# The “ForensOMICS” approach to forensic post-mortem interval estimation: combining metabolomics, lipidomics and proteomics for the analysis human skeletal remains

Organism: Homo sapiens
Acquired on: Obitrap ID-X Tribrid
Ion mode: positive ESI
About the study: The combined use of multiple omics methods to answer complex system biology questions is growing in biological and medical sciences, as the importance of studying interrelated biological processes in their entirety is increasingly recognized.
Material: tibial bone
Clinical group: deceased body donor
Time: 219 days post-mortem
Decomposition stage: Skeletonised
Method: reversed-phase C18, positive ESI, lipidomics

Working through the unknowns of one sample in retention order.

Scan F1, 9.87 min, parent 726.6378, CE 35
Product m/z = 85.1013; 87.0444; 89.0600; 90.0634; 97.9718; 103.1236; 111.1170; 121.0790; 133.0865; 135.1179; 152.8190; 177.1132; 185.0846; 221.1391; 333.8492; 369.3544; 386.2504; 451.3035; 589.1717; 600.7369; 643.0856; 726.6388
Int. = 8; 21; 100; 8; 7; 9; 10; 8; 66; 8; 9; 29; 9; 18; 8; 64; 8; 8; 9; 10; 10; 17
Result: Small ions: 111.1170 C8H15+, 89.0600 C4H9O2+, 87.0444 C4H7O2+, 85.1013 C6H13+. Formula: undetermined. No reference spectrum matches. The spectrum may be mixed.

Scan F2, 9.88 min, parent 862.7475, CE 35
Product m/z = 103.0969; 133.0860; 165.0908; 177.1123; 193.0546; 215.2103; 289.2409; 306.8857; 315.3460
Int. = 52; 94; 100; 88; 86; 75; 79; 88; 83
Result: Ion formula C53H100NO7+; adduct and structure open. This scan alone may not settle the call.

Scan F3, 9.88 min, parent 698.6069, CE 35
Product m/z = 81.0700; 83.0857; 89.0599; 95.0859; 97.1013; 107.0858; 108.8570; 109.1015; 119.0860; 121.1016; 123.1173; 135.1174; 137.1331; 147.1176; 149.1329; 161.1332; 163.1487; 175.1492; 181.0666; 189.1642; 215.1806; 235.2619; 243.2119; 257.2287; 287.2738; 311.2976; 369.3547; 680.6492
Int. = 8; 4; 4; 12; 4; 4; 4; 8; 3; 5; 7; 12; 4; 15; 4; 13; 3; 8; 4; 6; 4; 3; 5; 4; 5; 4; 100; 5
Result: Small ions: 109.1015 C8H13+, 95.0859 C7H11+, 81.0700 C6H9+. Formula: undetermined. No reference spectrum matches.

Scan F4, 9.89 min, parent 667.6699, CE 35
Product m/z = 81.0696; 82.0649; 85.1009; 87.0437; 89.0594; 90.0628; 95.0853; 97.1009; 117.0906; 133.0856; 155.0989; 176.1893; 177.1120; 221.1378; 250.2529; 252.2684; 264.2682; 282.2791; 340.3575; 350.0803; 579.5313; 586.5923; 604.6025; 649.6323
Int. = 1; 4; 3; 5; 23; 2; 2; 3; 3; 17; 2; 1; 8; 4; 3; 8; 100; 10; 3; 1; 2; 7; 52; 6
ann = -; -; -; C4H7O2+; -; -; -; -; -; -; -; -; -; -; -; C17H34N+; C18H34N+; C18H36NO+; -; -; -; C40H76NO+; C40H78NO2+; -
Result: Tentatively the lipid Cer 42:1;O2 (C42H83NO3, [M+NH4]+). (p = 0.90) The spectrum may be mixed.

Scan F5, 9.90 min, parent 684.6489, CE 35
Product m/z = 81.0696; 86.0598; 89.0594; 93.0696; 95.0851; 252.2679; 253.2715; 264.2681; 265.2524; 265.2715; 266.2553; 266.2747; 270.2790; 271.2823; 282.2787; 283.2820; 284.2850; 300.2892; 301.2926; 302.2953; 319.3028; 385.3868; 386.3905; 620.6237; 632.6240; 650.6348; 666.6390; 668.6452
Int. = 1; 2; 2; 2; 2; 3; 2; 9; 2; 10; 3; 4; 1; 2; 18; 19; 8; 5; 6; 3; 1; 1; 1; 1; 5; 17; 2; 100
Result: Tentative composition C42H86NO5+. Some main peaks are unassigned, so the spectrum may be mixed.

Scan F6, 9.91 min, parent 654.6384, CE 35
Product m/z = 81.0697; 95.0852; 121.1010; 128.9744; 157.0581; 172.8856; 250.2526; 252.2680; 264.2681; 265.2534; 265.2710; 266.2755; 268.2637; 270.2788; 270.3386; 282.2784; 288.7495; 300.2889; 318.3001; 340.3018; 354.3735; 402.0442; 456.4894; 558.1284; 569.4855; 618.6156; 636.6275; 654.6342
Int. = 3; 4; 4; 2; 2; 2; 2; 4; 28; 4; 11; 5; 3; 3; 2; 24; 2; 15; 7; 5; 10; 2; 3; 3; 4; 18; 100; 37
ann = -; -; -; -; -; -; -; C17H34N+; C18H34N+; -; -; -; -; -; -; C18H36NO+; -; C18H38NO2+; C18H40NO3+; -; -; -; -; -; -; C41H80NO2+; C41H82NO3+; precursor
Result: Likely the lipid Cer 41:0;O3 (C41H83NO4, [M+H]+). (p = 0.76)

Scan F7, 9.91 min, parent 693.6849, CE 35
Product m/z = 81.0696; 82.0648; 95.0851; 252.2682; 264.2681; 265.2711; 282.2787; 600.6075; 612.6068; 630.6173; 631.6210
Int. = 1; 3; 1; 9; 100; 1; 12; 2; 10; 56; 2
ann = -; -; -; C17H34N+; C18H34N+; -; C18H36NO+; -; C42H78NO+; C42H80NO2+; -
Result: Tentatively the lipid Cer 44:2;O2 (C44H85NO3, [M+NH4]+). (p = 0.66)

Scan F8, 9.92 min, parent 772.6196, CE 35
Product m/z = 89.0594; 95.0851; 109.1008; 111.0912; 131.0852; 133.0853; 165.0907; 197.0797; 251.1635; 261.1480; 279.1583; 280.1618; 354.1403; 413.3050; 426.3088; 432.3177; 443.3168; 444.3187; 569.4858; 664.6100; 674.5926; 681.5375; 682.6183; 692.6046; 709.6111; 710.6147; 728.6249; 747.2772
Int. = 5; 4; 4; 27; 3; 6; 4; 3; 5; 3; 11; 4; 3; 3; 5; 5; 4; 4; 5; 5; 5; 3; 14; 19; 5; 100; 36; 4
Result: Small ions: 111.0912 C6H11N2+. Formula: undetermined. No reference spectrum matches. The spectrum may be mixed.

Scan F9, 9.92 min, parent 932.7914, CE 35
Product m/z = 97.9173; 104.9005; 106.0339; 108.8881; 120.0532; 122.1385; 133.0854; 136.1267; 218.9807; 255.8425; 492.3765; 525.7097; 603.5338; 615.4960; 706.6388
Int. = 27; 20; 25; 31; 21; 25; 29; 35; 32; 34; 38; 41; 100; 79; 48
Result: Ion formula C57H106NO8+; adduct and structure open. This scan alone may not settle the call.

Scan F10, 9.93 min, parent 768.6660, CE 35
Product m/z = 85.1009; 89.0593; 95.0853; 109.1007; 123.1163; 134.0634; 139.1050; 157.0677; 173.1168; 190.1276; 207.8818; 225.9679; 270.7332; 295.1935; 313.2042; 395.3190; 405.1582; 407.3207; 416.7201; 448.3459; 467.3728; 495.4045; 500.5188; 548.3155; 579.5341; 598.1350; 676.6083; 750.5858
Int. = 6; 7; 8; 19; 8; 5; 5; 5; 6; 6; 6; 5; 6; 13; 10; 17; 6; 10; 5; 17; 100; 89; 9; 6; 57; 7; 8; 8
ann = C6H13+; -; C7H11+; C8H13+; C9H15+; -; -; -; C9H17O3+; -; -; -; -; -; -; -; -; -; -; -; C28H51O5+; C30H55O5+; C35H66N+; -; C37H71O4+; -; C39H82NO7+; -
Result: Tentative composition C46H90NO7+.

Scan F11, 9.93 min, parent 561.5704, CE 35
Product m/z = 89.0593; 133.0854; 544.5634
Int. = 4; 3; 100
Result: Tentative composition C37H73N2O+. This scan alone may not settle the call. Some main peaks are unassigned, so the spectrum may be mixed.

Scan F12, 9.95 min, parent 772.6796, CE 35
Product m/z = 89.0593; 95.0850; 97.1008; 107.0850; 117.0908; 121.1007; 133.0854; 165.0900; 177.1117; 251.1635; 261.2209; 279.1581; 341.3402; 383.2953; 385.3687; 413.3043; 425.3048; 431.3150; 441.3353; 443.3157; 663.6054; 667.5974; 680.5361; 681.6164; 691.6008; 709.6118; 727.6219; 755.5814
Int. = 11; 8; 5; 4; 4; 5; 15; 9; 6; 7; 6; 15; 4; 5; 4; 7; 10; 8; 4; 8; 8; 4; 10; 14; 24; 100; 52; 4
ann = -; C7H11+; C7H13+; -; -; C9H13+; -; C10H13O2+; -; C15H23O3+; C18H29O+; C16H23O4+; -; -; -; C27H41O3+; -; C27H43O4+; -; -; C46H79O2+; -; -; C46H81O3+; C47H79O3+; C47H81O4+; C47H83O5+; -
Result: Tentative composition C49H90NO5+. (p = 0.70)

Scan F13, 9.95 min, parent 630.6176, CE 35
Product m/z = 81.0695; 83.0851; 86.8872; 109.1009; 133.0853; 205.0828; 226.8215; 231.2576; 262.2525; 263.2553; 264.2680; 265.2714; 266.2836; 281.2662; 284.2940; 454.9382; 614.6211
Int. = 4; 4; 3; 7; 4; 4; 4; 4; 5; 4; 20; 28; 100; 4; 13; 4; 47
ann = C6H9+; -; -; C8H13+; -; -; -; -; C18H32N+; -; C18H34N+; -; C18H36N+; -; C18H38NO+; -; -
Result: Ion C42H80NO2+, likely [M+H-H2O]+ of C42H81NO3; structure open. (p = 0.72).
Chance of each structure for C42H79NO2 [M+H]+: N-(3-hydroxyoctadec-4-en-2-yl)tetracosa-2,4-dienamide, CCCCCCCCCCCCCC=CC(O)C(C)NC(=O)C=CC=CCCCCCCCCCCCCCCCCCCC (0.06) | not listed (0.94)

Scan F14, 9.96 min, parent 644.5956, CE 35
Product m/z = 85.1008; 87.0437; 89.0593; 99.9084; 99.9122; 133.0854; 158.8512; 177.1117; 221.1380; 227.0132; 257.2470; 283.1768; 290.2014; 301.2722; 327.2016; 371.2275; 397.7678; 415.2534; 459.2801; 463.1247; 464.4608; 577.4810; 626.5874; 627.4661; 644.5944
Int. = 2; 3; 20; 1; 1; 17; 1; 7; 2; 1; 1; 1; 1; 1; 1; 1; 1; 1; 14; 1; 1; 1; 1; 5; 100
ann = C6H13+; C4H7O2+; -; -; -; -; -; -; -; -; C16H33O2+; -; -; C18H37O3+; -; -; -; -; -; -; -; -; -; -; precursor
Result: Likely the lipid Cer 40:1;O2 (C40H79NO3, [M+Na]+). This ion alone may not settle the call. (p = 0.89) The spectrum may be mixed.

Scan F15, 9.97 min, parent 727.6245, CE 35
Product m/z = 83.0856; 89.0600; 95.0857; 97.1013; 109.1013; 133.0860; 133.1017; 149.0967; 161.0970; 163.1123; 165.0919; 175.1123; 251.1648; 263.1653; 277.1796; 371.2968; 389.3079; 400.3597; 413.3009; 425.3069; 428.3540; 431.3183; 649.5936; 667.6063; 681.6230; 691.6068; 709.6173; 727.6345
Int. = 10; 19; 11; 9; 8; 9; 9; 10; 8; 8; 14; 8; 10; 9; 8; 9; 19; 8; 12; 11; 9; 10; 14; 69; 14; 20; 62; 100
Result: Small ions: 109.1013 C8H13+, 97.1013 C7H13+, 95.0857 C7H11+, 89.0600 C4H9O2+, 83.0856 C6H11+. Formula: undetermined. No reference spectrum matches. The spectrum may be mixed.
